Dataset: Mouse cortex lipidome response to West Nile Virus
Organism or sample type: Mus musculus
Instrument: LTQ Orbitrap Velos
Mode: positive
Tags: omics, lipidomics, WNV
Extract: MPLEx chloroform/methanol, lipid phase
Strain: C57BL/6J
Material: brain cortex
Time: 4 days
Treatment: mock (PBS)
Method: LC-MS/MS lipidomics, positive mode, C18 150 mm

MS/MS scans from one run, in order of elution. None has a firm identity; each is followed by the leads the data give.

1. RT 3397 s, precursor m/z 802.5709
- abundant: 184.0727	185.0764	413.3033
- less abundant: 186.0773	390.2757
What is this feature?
Best ion formula, uncertain: C47H81NO7P+. This spectrum alone may not be enough to confirm it. (p = 0.68).
Assigned peaks: m/z 184.0727 C5H15NO4P+; m/z 390.2757 C20H41NO4P+

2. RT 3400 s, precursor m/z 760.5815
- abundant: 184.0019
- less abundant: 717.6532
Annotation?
Ion formula C42H83NO8P+; adduct and structure open.

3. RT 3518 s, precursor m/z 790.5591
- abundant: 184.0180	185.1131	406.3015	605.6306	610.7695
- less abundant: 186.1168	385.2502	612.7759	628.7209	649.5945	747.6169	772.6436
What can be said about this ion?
Ion formula C42H81NO10P+; adduct and structure open. A better scan would help confirm this. Some main peaks are unassigned, so the spectrum may be mixed.

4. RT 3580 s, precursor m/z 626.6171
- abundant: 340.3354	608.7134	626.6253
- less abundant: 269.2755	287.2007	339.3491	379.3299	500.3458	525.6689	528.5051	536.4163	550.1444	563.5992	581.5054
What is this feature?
Not annotated.

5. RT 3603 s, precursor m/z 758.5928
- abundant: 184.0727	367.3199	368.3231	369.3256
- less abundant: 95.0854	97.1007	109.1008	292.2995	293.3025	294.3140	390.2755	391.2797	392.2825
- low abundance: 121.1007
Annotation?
Low-mass fragments fit 109.1008 C8H13+, 97.1007 C7H13+, 95.0854 C7H11+.

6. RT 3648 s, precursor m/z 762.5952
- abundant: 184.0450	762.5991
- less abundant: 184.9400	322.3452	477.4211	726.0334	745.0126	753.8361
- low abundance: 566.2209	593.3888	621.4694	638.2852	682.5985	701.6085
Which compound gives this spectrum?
Best ion formula, uncertain: C42H85NO8P+. A better scan would help confirm this.

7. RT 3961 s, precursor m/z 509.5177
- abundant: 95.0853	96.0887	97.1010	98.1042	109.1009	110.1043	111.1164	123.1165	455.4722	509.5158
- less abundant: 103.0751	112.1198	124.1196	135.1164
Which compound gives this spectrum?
Low-mass fragments fit 135.1164 C10H15+, 123.1165 C9H15+, 111.1164 C8H15+, 109.1009 C8H13+, 103.0751 C5H11O2+, 97.1010 C7H13+, 95.0853 C7H11+.

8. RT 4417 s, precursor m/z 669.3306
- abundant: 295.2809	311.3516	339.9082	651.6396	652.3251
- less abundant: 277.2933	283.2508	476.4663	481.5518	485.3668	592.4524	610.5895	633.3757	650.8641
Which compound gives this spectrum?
Best ion formula, uncertain: C30H53O16+. A better scan would help confirm this.
